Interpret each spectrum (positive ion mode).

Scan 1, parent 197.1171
91.055 31 C7H7+
105.070 40 C8H9+ (loss of C3H8O3)
107.086 39 C8H11+ (loss of C3H6O3)
125.019 87
133.101 42 C10H13+ (loss of CH2O2 + H2O)
135.117 27 C10H15+ (loss of CH2O3)
150.998 100
161.096 26 C11H13O+ (loss of 2 H2O)
179.107 63 C11H15O2+ (loss of H2O)
197.117 69 C11H17O3+ (precursor)
Interpretation: Likely formula C11H16O3 ([M+H]+, ion C11H17O3+). Eluted at 228 s.
Candidates for C11H16O3 [M+H]+, with the chance of each: Loliolide, CC1(C)CC(O)CC2(C)OC(=O)C=C12 28% | 8-ethyl-9-hydroxy-4-oxatricyclo[5.2.1.02,6]decan-3-one, CCC1C(O)C2CC1C1COC(=O)C21 5% | 2-hydroxy-8-methyl-10-oxatricyclo[5.4.0.04,8]undecan-9-one, CC12C(=O)OCC3C(O)CC1CCC32 4% | 8-hydroxy-5,5-dimethyl-4-oxatricyclo[5.2.1.02,6]decan-3-one, CC1(C)OC(=O)C2C3CC(O)C(C3)C21 3% | none of these 60%

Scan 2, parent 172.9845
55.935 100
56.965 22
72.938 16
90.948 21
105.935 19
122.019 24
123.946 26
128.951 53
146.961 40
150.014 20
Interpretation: Likely inorganic or metal-containing ion. Eluted at 226 s.

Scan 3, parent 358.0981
55.055 18 C4H7+
61.011 11 C2H5S+
71.991 52 C2H2NS+
85.011 10 C4H5S+
85.029 12 C4H5O2+
87.027 34 C4H7S+
128.053 13 C6H10NS+
130.032 9 C5H8NOS+
132.048 100 C5H10NOS+
196.046 23
Interpretation: [M+H]+ of C12H23NO7S2; a weak lead is CS(=O)CCCCC(=NO)SC1OC(CO)C(O)C(O)C1O or something close to it. Likely class: Organooxygen compounds. Eluted at 221 s.
Candidates for C12H23NO7S2 [M+H]+, with the chance of each: CS(=O)CCCCC(=NO)SC1OC(CO)C(O)C(O)C1O 41% | none of these 59%

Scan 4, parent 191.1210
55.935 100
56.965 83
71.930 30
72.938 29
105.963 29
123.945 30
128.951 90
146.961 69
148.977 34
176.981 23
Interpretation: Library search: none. Formula: undetermined. Eluted at 227 s.

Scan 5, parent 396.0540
131.950 5
184.020 7 C6H11KNOS+
200.014 18 C6H11KNO2S+
234.002 100
234.764 5
268.250 5
275.992 6 C11H11KNOS2+
348.294 5
374.031 5
396.054 34 C12H23KNO7S2+ (precursor)
Interpretation: Likely formula C12H23NO7S2 ([M+K]+, ion C12H23KNO7S2+). Likely class: Organooxygen compounds. Another ion of the same compound would help confirm this. Eluted at 223 s.

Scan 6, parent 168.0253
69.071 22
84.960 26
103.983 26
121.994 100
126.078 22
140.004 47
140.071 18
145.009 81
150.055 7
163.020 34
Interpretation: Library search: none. Formula: undetermined. Eluted at 218 s.

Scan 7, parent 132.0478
55.055 11 C4H7+ (loss of CH3NOS)
61.011 91 C2H5S+ (loss of C3H5NO)
68.050 13 C4H6N+ (loss of CH4OS)
71.991 95 C2H2NS+ (loss of C3H8O)
72.045 6 C3H6NO+ (loss of C2H4S)
84.081 9 C5H10N+ (loss of OS)
97.008 12
99.004 28
122.019 35
132.048 100 C5H10NOS+ (precursor)
Interpretation: Best ion formula, uncertain: C5H10NOS+. Eluted at 225 s.
Candidates for C5H9NOS [M+H]+, with the chance of each: 3-cyanopropyl-methyl-oxidosulfanium, C[S+]([O-])CCCC#N 41% | none of these 59%

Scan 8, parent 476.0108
56.966 50
98.976 37 H3O4S+
116.986 24
139.915 10
185.990 15
202.021 26
234.002 100
260.026 34 C6H14NO6S2+
278.037 47 C6H16NO7S2+
396.055 99 C12H23KNO7S2+ (loss of SO3)
Interpretation: [M+K]+ of C12H23NO10S3; a weak lead is Glucoraphanin, C[S+]([O-])CCCCC(=NOS(=O)(=O)O)SC1OC(CO)C(O)C(O)C1O or something close to it. Eluted at 223 s.
Candidates for C12H23NO10S3 [M+K]+, with the chance of each: Glucoraphanin, C[S+]([O-])CCCCC(=NOS(=O)(=O)O)SC1OC(CO)C(O)C(O)C1O 24% | none of these 76%

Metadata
Species: Arabidopsis thaliana
Acquired on: Q Exactive
Study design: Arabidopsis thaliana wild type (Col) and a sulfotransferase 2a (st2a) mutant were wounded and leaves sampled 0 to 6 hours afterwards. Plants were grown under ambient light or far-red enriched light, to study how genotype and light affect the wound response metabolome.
Time: 3 h after wounding
Treatment: wounding
Setting: far-red enriched light
Material: leaves
Extract: methanol-water (1:1)
Genotype: wild type (Col)
Method: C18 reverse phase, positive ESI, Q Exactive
Dataset: Athaliana WT mutant 0-6h positive mode
